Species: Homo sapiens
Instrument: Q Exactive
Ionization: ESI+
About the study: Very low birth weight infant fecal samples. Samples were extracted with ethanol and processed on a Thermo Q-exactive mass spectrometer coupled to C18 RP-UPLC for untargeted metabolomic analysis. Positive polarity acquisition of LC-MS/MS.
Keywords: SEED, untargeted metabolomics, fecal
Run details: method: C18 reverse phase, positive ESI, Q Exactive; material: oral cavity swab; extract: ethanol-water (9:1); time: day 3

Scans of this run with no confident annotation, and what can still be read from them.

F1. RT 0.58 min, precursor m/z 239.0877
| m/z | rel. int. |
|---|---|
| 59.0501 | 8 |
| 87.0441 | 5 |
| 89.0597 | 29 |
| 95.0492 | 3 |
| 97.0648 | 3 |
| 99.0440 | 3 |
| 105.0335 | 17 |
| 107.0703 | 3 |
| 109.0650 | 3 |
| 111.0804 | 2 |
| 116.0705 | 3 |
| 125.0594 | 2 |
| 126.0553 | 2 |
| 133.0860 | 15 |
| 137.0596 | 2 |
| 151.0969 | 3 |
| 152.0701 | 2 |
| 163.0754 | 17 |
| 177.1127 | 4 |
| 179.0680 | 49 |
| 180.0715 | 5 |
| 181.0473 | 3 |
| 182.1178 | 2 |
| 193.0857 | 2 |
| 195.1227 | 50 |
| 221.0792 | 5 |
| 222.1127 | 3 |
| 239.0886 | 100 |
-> Tentative composition C10H16NaO5+. This scan alone may not settle the call.
Peak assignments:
239.0886 C10H16NaO5+ precursor
221.0792 C10H14NaO4+ (loss of H2O)
181.0473 C7H10NaO4+ (loss of C3H6O)
179.0680 C8H12NaO3+ (loss of C2H4O2)
163.0754 C10H11O2+ (loss of H5NaO3)
151.0969 C6H15O4+ (loss of C4HNaO)
111.0804 C7H11O+
109.0650 C7H9O+
107.0703 C4H11O3+
105.0335 C7H5O+
99.0440 C5H7O2+
97.0648 C6H9O+
95.0492 C6H7O+
89.0597 C4H9O2+
87.0441 C4H7O2+
59.0501 C3H7O+

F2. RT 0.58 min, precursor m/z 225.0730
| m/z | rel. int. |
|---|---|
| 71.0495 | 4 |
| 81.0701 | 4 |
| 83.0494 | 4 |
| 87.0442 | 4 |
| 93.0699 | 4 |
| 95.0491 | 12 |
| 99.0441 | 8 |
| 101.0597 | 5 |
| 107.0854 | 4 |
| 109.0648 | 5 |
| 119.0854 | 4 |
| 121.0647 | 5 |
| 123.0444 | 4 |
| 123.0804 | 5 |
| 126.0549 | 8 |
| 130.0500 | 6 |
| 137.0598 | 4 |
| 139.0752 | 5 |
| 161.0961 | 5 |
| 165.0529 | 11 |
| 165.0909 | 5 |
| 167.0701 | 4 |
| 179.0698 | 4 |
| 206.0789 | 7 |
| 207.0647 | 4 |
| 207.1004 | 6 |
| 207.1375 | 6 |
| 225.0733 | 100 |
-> Likely formula C9H14O5 ([M+Na]+, ion C9H14NaO5+). This scan alone may not settle the call.
Peak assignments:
225.0733 C9H14NaO5+ precursor
167.0701 C9H11O3+ (loss of H3NaO2)
165.0529 C7H10NaO3+ (loss of C2H4O2)
139.0752 C8H11O2+ (loss of CH3NaO3)
137.0598 C8H9O2+ (loss of CH5NaO3)
123.0444 C7H7O2+
121.0647 C8H9O+
109.0648 C7H9O+
107.0854 C8H11+
101.0597 C5H9O2+
99.0441 C5H7O2+
95.0491 C6H7O+
93.0699 C7H9+
87.0442 C4H7O2+
83.0494 C5H7O+
81.0701 C6H9+
71.0495 C4H7O+

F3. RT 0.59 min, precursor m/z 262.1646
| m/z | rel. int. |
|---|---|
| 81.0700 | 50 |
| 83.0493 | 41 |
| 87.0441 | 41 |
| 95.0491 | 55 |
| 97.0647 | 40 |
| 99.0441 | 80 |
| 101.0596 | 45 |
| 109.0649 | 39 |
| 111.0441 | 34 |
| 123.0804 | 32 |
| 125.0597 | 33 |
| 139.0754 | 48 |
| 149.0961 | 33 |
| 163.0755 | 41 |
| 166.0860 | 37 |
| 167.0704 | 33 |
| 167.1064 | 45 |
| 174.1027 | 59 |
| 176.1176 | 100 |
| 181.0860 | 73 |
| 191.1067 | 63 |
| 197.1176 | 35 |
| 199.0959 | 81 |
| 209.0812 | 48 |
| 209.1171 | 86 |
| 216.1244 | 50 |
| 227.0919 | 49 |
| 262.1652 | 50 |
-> Likely formula C12H23NO5 ([M+H]+, ion C12H24NO5+). This scan alone may not settle the call.
Peak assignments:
262.1652 C12H24NO5+ precursor
216.1244 C10H18NO4+ (loss of C2H6O)
209.1171 C12H17O3+ (loss of 2 H2O + NH3)
199.0959 C10H15O4+ (loss of C2H9NO)
197.1176 C11H17O3+ (loss of CH7NO2)
191.1067 C12H15O2+ (loss of H9NO3)
181.0860 C10H13O3+ (loss of C2H11NO2)
167.1064 C10H15O2+ (loss of C2H9NO3)
167.0704 C9H11O3+ (loss of C3H13NO2)
166.0860 C9H12NO2+ (loss of C3H12O3)
163.0755 C10H11O2+ (loss of C2H13NO3)
139.0754 C8H11O2+
125.0597 C7H9O2+
111.0441 C6H7O2+
109.0649 C7H9O+
101.0596 C5H9O2+
99.0441 C5H7O2+
97.0647 C6H9O+
95.0491 C6H7O+
87.0441 C4H7O2+
83.0493 C5H7O+
81.0700 C6H9+

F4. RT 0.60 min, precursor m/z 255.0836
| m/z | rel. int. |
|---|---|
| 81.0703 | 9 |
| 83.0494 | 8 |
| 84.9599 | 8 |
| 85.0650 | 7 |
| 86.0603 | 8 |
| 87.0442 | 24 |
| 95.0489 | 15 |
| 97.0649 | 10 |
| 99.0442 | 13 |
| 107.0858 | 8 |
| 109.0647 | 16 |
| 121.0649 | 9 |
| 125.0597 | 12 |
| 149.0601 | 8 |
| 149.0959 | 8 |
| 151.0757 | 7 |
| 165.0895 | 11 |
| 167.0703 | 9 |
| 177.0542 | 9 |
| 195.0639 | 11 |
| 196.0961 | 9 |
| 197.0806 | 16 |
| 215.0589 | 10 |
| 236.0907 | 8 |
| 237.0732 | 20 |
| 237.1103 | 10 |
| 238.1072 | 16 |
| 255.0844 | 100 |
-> Neutral losses: H2O to 237.0732, C2H4O2 to 195.0639. By mass alone: 87.0442 C4H7O2+, 86.0603 C4H8NO+, 81.0703 C6H9+. No confident formula. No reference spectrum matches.

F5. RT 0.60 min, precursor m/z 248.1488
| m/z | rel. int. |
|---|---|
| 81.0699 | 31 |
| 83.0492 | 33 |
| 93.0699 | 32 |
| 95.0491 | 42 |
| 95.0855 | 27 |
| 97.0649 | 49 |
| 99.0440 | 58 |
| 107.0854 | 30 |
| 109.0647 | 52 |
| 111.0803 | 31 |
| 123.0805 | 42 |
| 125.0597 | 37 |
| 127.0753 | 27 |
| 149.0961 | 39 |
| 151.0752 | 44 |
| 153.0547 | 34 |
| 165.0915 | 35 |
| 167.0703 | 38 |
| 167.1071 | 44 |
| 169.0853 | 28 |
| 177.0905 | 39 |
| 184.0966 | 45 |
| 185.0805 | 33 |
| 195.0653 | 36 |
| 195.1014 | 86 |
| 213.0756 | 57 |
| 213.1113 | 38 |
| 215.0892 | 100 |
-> Tentative composition C11H22NO5+.
Peak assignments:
213.1113 C11H17O4+ (loss of H2O + NH3)
195.1014 C11H15O3+ (loss of 2 H2O + NH3)
185.0805 C9H13O4+ (loss of C2H9NO)
184.0966 C9H14NO3+ (loss of C2H8O2)
177.0905 C11H13O2+ (loss of H9NO3)
169.0853 C9H13O3+ (loss of C2H9NO2)
167.1071 C10H15O2+ (loss of CH7NO3)
167.0703 C9H11O3+ (loss of C2H11NO2)
165.0915 C10H13O2+ (loss of CH9NO3)
153.0547 C8H9O3+ (loss of C3H13NO2)
151.0752 C9H11O2+ (loss of C2H11NO3)
127.0753 C7H11O2+
125.0597 C7H9O2+
111.0803 C7H11O+
109.0647 C7H9O+
107.0854 C8H11+
99.0440 C5H7O2+
97.0649 C6H9O+
95.0855 C7H11+
95.0491 C6H7O+
93.0699 C7H9+
83.0492 C5H7O+
81.0699 C6H9+

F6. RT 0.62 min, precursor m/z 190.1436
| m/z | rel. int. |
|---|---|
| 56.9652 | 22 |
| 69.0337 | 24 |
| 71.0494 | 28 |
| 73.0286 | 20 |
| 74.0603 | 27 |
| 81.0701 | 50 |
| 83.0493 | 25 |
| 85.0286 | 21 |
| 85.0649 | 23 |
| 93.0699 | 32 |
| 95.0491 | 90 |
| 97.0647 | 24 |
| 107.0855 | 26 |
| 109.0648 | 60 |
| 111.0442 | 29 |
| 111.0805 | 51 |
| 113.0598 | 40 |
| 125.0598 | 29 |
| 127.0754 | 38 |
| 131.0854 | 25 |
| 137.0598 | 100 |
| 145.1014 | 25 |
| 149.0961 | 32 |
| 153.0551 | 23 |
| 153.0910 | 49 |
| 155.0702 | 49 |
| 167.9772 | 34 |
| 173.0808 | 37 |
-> Ion formula C9H20NO3+; adduct and structure open.
Peak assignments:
127.0754 C7H11O2+ (loss of C2H9NO)
113.0598 C6H9O2+ (loss of C3H11NO)
111.0805 C7H11O+ (loss of C2H9NO2)
109.0648 C7H9O+ (loss of C2H11NO2)
107.0855 C8H11+ (loss of CH9NO3)
97.0647 C6H9O+ (loss of C3H11NO2)
95.0491 C6H7O+ (loss of C3H13NO2)
93.0699 C7H9+ (loss of C2H11NO3)
85.0649 C5H9O+
85.0286 C4H5O2+
83.0493 C5H7O+
81.0701 C6H9+
73.0286 C3H5O2+
71.0494 C4H7O+
69.0337 C4H5O+

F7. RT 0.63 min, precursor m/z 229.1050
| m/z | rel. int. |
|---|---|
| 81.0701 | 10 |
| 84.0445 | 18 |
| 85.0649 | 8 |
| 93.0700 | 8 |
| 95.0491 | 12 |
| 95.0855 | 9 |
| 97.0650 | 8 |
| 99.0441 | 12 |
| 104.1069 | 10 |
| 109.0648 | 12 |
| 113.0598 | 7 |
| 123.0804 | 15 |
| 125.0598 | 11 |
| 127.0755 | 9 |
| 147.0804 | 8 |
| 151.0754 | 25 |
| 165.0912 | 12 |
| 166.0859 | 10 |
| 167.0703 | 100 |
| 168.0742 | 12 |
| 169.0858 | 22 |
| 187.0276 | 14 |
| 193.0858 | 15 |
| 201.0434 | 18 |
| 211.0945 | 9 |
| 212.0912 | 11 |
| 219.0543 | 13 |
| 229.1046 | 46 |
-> Likely formula C11H16O5 ([M+H]+, ion C11H17O5+). This scan alone may not settle the call.
Peak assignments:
229.1046 C11H17O5+ precursor
193.0858 C11H13O3+ (loss of 2 H2O)
169.0858 C9H13O3+ (loss of C2H4O2)
167.0703 C9H11O3+ (loss of C2H6O2)
165.0912 C10H13O2+ (loss of CH2O2 + H2O)
151.0754 C9H11O2+ (loss of C2H6O3)
147.0804 C10H11O+ (loss of CH6O4)
127.0755 C7H11O2+
125.0598 C7H9O2+
113.0598 C6H9O2+
109.0648 C7H9O+
99.0441 C5H7O2+
97.0650 C6H9O+
95.0855 C7H11+
95.0491 C6H7O+
93.0700 C7H9+
85.0649 C5H9O+
81.0701 C6H9+

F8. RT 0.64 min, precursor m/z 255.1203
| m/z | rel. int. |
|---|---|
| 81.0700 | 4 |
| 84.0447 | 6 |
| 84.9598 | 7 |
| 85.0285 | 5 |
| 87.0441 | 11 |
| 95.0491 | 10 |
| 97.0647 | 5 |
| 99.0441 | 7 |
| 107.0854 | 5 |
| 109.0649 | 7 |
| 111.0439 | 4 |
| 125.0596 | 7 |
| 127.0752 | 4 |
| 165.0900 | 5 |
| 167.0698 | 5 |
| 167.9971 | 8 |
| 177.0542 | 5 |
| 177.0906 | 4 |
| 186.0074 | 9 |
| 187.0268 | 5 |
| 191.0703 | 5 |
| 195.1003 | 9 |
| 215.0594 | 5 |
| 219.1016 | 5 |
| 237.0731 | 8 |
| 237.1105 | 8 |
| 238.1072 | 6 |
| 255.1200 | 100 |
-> Likely formula C11H20O5 ([M+Na]+, ion C11H20NaO5+).
Peak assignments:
255.1200 C11H20NaO5+ precursor
237.1105 C11H18NaO4+ (loss of H2O)
195.1003 C9H16NaO3+ (loss of C2H4O2)
177.0906 C11H13O2+ (loss of H7NaO3)
167.0698 C9H11O3+ (loss of C2H9NaO2)
127.0752 C7H11O2+
125.0596 C7H9O2+
111.0439 C6H7O2+
109.0649 C7H9O+
107.0854 C8H11+
99.0441 C5H7O2+
97.0647 C6H9O+
95.0491 C6H7O+
87.0441 C4H7O2+
85.0285 C4H5O2+
81.0700 C6H9+

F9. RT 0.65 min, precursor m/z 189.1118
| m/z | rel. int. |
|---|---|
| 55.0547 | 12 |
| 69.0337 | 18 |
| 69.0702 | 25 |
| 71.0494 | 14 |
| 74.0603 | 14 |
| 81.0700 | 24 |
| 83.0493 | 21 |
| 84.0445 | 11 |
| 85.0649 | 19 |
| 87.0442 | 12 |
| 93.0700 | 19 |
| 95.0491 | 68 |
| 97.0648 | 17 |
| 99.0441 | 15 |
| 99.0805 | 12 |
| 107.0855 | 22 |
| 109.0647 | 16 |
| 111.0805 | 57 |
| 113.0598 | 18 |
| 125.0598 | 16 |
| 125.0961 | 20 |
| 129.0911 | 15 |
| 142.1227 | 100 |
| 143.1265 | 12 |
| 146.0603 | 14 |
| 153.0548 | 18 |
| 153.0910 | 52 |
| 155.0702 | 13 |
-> Likely formula C9H16O4 ([M+H]+, ion C9H17O4+).
Peak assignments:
155.0702 C8H11O3+ (loss of CH6O)
129.0911 C7H13O2+ (loss of C2H4O2)
125.0598 C7H9O2+ (loss of C2H8O2)
113.0598 C6H9O2+ (loss of C3H8O2)
111.0805 C7H11O+ (loss of C2H6O3)
109.0647 C7H9O+ (loss of C2H8O3)
107.0855 C8H11+ (loss of CH6O4)
99.0805 C6H11O+ (loss of C3H6O3)
99.0441 C5H7O2+ (loss of C4H10O2)
97.0648 C6H9O+ (loss of C3H8O3)
95.0491 C6H7O+ (loss of C3H10O3)
93.0700 C7H9+ (loss of C2H8O4)
87.0442 C4H7O2+
85.0649 C5H9O+
83.0493 C5H7O+
81.0700 C6H9+
71.0494 C4H7O+
69.0702 C5H9+
69.0337 C4H5O+
55.0547 C4H7+

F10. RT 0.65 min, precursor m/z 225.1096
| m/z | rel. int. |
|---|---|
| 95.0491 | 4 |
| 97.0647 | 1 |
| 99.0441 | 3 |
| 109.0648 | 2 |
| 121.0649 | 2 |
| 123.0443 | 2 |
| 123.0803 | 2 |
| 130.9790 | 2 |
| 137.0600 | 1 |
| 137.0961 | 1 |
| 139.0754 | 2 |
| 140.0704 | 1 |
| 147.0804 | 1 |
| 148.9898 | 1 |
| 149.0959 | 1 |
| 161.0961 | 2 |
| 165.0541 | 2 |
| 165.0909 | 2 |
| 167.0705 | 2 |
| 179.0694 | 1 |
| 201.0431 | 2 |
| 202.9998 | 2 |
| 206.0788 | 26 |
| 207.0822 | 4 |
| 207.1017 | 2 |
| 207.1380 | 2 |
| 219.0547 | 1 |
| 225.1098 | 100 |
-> Likely formula C10H18O4 ([M+Na]+, ion C10H18NaO4+).

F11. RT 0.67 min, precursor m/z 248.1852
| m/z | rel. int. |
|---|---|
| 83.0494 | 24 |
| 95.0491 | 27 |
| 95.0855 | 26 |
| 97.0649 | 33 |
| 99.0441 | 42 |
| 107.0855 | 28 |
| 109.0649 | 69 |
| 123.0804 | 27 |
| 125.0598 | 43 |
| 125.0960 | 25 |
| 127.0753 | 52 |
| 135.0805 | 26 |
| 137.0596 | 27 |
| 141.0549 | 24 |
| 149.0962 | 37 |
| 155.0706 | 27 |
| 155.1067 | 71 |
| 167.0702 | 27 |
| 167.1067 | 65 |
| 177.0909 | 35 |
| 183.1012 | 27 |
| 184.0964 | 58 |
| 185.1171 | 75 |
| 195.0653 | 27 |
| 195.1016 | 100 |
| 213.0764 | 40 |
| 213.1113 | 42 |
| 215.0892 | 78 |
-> Tentative composition C12H26NO4+.
Peak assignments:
185.1171 C10H17O3+ (loss of C2H9NO)
167.1067 C10H15O2+ (loss of C2H11NO2)
155.1067 C9H15O2+ (loss of C3H11NO2)
127.0753 C7H11O2+
125.0598 C7H9O2+
109.0649 C7H9O+
107.0855 C8H11+
99.0441 C5H7O2+
97.0649 C6H9O+
95.0855 C7H11+
95.0491 C6H7O+
83.0494 C5H7O+

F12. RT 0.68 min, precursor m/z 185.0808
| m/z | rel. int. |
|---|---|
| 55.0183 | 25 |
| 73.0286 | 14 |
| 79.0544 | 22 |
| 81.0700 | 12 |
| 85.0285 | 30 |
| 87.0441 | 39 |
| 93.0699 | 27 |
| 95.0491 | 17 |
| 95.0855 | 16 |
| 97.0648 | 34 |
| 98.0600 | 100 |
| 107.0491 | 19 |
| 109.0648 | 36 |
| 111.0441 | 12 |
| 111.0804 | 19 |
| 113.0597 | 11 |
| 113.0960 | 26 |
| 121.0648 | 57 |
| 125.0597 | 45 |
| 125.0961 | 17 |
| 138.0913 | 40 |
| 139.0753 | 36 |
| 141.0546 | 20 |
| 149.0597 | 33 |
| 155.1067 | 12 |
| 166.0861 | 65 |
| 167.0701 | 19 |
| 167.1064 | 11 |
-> Ion formula C9H13O4+; adduct and structure open.
Peak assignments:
167.0701 C9H11O3+ (loss of H2O)
149.0597 C9H9O2+ (loss of 2 H2O)
141.0546 C7H9O3+ (loss of C2H4O)
139.0753 C8H11O2+ (loss of CH2O2)
125.0597 C7H9O2+ (loss of C2H4O2)
121.0648 C8H9O+ (loss of CH2O2 + H2O)
113.0960 C7H13O+ (loss of C2O3)
113.0597 C6H9O2+ (loss of C3H4O2)
111.0804 C7H11O+ (loss of C2H2O3)
111.0441 C6H7O2+ (loss of C3H6O2)
109.0648 C7H9O+ (loss of C2H4O3)
107.0491 C7H7O+ (loss of C2H6O3)
97.0648 C6H9O+ (loss of C3H4O3)
95.0855 C7H11+ (loss of C2H2O4)
95.0491 C6H7O+ (loss of C3H6O3)
93.0699 C7H9+ (loss of C2H4O4)
87.0441 C4H7O2+ (loss of C5H6O2)
85.0285 C4H5O2+
81.0700 C6H9+
79.0544 C6H7+
73.0286 C3H5O2+
55.0183 C3H3O+

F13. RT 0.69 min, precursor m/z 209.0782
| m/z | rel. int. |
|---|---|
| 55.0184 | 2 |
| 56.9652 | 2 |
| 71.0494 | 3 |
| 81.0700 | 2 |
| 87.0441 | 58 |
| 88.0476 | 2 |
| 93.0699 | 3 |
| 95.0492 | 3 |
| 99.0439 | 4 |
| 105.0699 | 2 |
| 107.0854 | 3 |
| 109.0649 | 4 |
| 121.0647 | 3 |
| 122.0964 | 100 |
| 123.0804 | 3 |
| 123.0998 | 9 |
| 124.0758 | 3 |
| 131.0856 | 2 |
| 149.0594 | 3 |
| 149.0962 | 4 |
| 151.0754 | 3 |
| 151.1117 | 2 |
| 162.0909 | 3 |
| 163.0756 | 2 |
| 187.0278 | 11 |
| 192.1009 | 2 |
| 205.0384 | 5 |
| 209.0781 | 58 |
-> Ion formula C9H14NaO4+; adduct and structure open. This ion alone may not settle the call.

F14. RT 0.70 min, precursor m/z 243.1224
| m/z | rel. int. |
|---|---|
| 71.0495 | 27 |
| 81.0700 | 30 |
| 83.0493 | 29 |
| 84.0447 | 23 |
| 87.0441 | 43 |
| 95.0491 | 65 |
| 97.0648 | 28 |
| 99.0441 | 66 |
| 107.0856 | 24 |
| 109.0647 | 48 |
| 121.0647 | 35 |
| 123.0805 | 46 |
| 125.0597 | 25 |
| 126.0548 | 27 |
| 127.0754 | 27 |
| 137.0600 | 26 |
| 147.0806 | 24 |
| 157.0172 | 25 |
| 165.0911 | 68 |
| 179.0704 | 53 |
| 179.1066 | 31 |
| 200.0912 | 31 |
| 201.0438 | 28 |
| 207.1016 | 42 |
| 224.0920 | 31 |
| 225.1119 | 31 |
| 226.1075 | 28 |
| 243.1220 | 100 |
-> Tentative composition C12H19O5+.
Peak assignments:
243.1220 C12H19O5+ precursor
225.1119 C12H17O4+ (loss of H2O)
207.1016 C12H15O3+ (loss of 2 H2O)
179.1066 C11H15O2+ (loss of CH2O2 + H2O)
179.0704 C10H11O3+ (loss of C2H8O2)
165.0911 C10H13O2+ (loss of C2H6O3)
147.0806 C10H11O+ (loss of C2H8O4)
137.0600 C8H9O2+
127.0754 C7H11O2+
125.0597 C7H9O2+
121.0647 C8H9O+
109.0647 C7H9O+
107.0856 C8H11+
99.0441 C5H7O2+
97.0648 C6H9O+
95.0491 C6H7O+
87.0441 C4H7O2+
83.0493 C5H7O+
81.0700 C6H9+
71.0495 C4H7O+

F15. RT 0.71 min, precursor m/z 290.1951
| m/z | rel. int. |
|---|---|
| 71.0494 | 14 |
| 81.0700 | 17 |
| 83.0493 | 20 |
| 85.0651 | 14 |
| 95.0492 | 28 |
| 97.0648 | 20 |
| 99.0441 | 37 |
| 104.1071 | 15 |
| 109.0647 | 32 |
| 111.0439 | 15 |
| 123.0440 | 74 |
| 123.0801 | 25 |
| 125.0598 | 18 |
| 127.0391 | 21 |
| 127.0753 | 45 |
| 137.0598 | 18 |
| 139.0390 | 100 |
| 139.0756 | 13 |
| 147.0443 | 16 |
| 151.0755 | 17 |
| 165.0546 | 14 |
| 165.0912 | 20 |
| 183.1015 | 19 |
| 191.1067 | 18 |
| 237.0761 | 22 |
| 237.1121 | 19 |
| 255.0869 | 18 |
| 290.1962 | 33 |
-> Tentative composition C14H28NO5+. This scan alone may not settle the call.
Peak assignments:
290.1962 C14H28NO5+ precursor
191.1067 C12H15O2+ (loss of C2H13NO3)
151.0755 C9H11O2+
147.0443 C9H7O2+
139.0756 C8H11O2+
139.0390 C7H7O3+
137.0598 C8H9O2+
127.0753 C7H11O2+
127.0391 C6H7O3+
125.0598 C7H9O2+
123.0440 C7H7O2+
111.0439 C6H7O2+
109.0647 C7H9O+
104.1071 C5H14NO+
99.0441 C5H7O2+
97.0648 C6H9O+
95.0492 C6H7O+
85.0651 C5H9O+
83.0493 C5H7O+
81.0700 C6H9+
71.0494 C4H7O+

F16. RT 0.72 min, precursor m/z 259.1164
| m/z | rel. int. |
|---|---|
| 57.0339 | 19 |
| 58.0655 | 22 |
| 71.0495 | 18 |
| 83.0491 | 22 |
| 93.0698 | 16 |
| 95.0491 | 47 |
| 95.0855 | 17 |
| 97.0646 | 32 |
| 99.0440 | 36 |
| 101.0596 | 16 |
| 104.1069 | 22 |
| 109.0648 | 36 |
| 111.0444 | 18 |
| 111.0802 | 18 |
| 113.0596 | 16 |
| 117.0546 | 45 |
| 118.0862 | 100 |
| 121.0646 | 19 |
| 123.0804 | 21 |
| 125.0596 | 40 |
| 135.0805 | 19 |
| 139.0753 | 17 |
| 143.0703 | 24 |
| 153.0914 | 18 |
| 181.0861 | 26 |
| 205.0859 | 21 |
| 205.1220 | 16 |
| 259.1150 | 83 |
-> Neutral losses: 3 H2O to 205.0859, C6H10O4 to 113.0596, C6H10O5 to 97.0646. By mass alone: 118.0862 C5H12NO2+, 117.0546 C5H9O3+, 104.1069 C5H14NO+, 95.0855 C7H11+, 93.0698 C7H9+, 58.0655 C3H8N+, 57.0339 C3H5O+. Formula candidates: C13H15N4O2+ (score 0.46, explains 100%). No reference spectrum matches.

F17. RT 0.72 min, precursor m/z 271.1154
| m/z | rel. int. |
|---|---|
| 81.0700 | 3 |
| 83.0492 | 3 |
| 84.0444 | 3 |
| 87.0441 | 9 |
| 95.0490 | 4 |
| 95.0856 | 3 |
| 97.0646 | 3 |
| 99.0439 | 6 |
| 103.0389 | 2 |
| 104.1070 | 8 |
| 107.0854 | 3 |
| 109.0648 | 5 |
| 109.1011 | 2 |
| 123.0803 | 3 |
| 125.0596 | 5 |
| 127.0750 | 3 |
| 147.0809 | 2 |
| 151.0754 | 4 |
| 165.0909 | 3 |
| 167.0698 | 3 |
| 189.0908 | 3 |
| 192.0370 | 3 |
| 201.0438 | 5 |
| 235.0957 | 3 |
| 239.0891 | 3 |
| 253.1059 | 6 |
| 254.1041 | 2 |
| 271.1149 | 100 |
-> Tentative composition C11H20NaO6+. This ion alone may not settle the call.
Peak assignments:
271.1149 C11H20NaO6+ precursor
253.1059 C11H18NaO5+ (loss of H2O)
239.0891 C10H16NaO5+ (loss of CH4O)
167.0698 C9H11O3+
165.0909 C10H13O2+
151.0754 C9H11O2+
147.0809 C10H11O+
127.0750 C7H11O2+
125.0596 C7H9O2+
109.1011 C8H13+
109.0648 C7H9O+
107.0854 C8H11+
103.0389 C4H7O3+
99.0439 C5H7O2+
97.0646 C6H9O+
95.0856 C7H11+
95.0490 C6H7O+
87.0441 C4H7O2+
83.0492 C5H7O+
81.0700 C6H9+

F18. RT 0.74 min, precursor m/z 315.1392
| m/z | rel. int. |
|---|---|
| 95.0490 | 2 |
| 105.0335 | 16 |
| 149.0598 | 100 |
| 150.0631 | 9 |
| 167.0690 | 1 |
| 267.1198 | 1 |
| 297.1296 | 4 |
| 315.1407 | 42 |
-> Formula candidates: C10H23N2O9+ (score 0.13, explains 100%). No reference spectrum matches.

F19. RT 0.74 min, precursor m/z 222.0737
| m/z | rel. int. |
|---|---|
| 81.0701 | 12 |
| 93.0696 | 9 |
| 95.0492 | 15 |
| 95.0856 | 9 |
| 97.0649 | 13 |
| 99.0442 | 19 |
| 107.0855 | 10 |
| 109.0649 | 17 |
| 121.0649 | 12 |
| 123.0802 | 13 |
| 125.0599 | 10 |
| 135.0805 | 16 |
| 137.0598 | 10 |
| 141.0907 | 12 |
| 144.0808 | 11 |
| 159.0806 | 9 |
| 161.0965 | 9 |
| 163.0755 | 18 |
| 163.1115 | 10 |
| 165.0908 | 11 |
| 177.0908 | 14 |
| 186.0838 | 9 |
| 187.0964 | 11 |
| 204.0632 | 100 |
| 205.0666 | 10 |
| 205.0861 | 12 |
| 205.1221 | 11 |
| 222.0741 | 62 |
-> Likely formula C9H13NO4 ([M+Na]+, ion C9H13NNaO4+). This scan alone may not settle the call.
Peak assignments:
222.0741 C9H13NNaO4+ precursor
204.0632 C9H11NNaO3+ (loss of H2O)
141.0907 C8H13O2+ (loss of CNNaO2)
137.0598 C8H9O2+ (loss of CH4NNaO2)
125.0599 C7H9O2+ (loss of C2H4NNaO2)
121.0649 C8H9O+
109.0649 C7H9O+
107.0855 C8H11+
99.0442 C5H7O2+
97.0649 C6H9O+
95.0856 C7H11+
95.0492 C6H7O+
93.0696 C7H9+
81.0701 C6H9+
